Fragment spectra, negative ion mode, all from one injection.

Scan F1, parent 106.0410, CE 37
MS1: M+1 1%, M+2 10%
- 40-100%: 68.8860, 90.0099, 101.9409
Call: Ion formula C5H4N3-; adduct and structure open. Much of the strong signal is not assigned to this ion. Eluted at 32.7 min.

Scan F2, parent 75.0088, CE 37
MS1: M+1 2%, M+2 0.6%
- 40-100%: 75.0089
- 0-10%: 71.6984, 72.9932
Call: Ion formula C2H3O3-; adduct and structure open. Possibly formed in the source. Eluted at 32.9 min.

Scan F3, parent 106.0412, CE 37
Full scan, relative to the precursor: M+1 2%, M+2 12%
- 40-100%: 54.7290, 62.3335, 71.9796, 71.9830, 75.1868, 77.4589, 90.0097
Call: Best ion formula, uncertain: C5H4N3-. Much of the strong signal is not assigned to this ion. Eluted at 33.1 min.

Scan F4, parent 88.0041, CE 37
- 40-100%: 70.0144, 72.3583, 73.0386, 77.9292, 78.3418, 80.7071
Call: Ion C2H2NO3-, likely [M-H]- of C2H3NO3; structure open. Much of the strong signal is not assigned to this ion. Eluted at 33.3 min.

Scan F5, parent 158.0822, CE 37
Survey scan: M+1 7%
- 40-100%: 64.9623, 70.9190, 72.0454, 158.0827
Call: Ion C7H12NO3-, likely [M-H]- of C7H13NO3; structure open. Eluted at 33.4 min.
Peak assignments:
72.0454: C3H6NO-
158.0827: C7H12NO3- precursor

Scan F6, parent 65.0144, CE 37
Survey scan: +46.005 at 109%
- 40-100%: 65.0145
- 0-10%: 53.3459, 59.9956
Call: Best ion formula, uncertain: C3HN2-. Possibly formed in the source. Eluted at 33.4 min.

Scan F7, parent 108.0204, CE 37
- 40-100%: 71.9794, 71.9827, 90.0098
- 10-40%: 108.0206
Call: Best ion formula, uncertain: C4H2N3O-. Much of the strong signal is not assigned to this ion. Eluted at 33.5 min.

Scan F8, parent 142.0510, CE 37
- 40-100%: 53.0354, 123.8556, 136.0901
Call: Best ion formula, uncertain: C6H8NO3-. Much of the strong signal is not assigned to this ion. Eluted at 33.8 min.

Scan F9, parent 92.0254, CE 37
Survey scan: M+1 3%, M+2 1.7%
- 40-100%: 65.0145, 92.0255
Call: Ion formula C4H2N3-; adduct and structure open. Possibly formed in the source. Eluted at 33.9 min.
Peak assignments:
65.0145: C3HN2-
92.0255: C4H2N3- precursor

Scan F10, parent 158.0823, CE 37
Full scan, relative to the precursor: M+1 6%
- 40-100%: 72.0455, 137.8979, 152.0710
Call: Ion formula C7H12NO3-; adduct and structure open. Eluted at 34.0 min.

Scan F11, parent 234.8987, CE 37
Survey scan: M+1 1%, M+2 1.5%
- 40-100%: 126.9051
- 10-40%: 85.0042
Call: Reads as inorganic or metal-containing ion. Eluted at 34.1 min.

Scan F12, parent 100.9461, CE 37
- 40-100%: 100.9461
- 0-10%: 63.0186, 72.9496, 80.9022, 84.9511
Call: Reads as inorganic or metal-containing ion. Eluted at 34.3 min.

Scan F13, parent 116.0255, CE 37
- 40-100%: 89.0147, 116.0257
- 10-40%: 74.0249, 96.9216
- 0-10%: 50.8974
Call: Ion C6H2N3-, likely [M-H]- of C6H3N3; structure open. The spectrum may be mixed. Eluted at 34.4 min.

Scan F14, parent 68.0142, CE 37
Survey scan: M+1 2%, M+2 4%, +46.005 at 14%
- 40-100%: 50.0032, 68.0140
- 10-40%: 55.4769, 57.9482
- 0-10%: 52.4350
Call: Ion C3H2NO-, likely [M-H]- of C3H3NO; structure open. Eluted at 34.8 min.
Peak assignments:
50.0032: C3N-
68.0140: C3H2NO- precursor
Structure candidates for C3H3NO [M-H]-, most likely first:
Propiolamide, C#CC(N)=O: 5%
2-aminocycloprop-2-en-1-one, Nc1cc1=O: 5%
not listed: 90%

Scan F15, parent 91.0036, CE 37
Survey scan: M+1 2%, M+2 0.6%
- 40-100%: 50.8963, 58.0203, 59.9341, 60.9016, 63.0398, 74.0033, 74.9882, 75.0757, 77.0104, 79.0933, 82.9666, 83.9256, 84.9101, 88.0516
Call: Best ion formula, uncertain: C2H3O4-. This ion alone may not settle the call. Much of the strong signal is not assigned to this ion. Eluted at 35.3 min.

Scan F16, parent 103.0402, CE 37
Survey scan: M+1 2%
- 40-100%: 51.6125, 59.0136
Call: Ion formula C4H7O3-; adduct and structure open. A better scan would help confirm this. Eluted at 35.3 min.
Peak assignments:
59.0136: C2H3O2-

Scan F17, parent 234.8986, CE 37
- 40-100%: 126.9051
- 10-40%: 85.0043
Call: Reads as inorganic or metal-containing ion. Eluted at 35.3 min.

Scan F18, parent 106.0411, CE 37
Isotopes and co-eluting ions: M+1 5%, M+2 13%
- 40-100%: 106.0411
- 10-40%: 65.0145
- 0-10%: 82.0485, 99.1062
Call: Ion formula C5H4N3-; adduct and structure open. Eluted at 35.4 min.

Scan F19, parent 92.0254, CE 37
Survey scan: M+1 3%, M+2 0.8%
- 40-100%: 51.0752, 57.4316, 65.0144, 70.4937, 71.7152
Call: Best ion formula, uncertain: C4H2N3-. Possibly formed in the source. Much of the strong signal is not assigned to this ion. Eluted at 35.4 min.

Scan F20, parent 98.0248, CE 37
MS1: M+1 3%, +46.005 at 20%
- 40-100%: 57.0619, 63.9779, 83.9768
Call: Best ion formula, uncertain: C4H4NO2-. Much of the strong signal is not assigned to this ion. Eluted at 35.6 min.

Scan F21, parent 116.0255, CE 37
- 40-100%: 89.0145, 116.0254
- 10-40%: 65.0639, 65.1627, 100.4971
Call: Ion C6H2N3-, likely [M-H]- of C6H3N3; structure open. The spectrum may be mixed. Eluted at 35.7 min.
Structure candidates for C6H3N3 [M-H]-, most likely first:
prop-2-ene-1,1,3-tricarbonitrile, N#CC=CC(C#N)C#N: 5%
1H-pyrrole-3,4-dicarbonitrile, N#Cc1c[nH]cc1C#N: 4%
prop-1-ene-1,1,2-tricarbonitrile, CC(C#N)=C(C#N)C#N: 3%
not listed: 88%

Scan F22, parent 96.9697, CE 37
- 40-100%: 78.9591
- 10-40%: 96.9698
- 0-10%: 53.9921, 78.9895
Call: Best ion formula, uncertain: CH2ClO3-. Eluted at 35.9 min.
Peak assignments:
78.9591: CClO2-
96.9698: CH2ClO3- precursor

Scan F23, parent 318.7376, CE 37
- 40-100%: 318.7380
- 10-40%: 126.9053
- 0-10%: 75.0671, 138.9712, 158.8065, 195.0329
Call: Reads as inorganic or metal-containing ion. Eluted at 35.9 min.

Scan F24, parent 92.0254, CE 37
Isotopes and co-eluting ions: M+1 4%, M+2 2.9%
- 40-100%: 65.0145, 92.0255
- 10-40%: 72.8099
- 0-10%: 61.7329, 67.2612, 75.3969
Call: Best ion formula, uncertain: C4H2N3-. Possibly formed in the source. Eluted at 36.0 min.
Peak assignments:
65.0145: C3HN2-
92.0255: C4H2N3- precursor

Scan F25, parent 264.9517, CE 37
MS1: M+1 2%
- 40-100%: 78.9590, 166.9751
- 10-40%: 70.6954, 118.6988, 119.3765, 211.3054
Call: Ion C3H7O10P2-, likely [M-H]- of C3H8O10P2; structure open. Class: Organooxygen compounds. Eluted at 36.2 min.
Peak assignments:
78.9590: O3P-
166.9751: C3H4O6P-
Structure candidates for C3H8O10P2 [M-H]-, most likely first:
1,3-Bisphosphoglyceric acid, O=C(OP(=O)(O)O)C(O)COP(=O)(O)O: 21%
2,3-Bisphosphoglyceric acid, O=C(O)C(COP(=O)(O)O)OP(=O)(O)O: 11%
not listed: 68%

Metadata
Organism or sample type: Mus musculus
Acquired on: Thermo Q Exactive Plus Orbitrap
Time: 60 min after glutamine
Material: primary hepatocytes
Treatment: 5 mM glutamine resupply after glutamine-free medium
Genotype: GLS2 knockout
Sample: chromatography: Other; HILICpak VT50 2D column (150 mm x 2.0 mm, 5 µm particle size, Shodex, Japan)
Dataset: GLS2KO vs WT mouse hepatocytes
Repository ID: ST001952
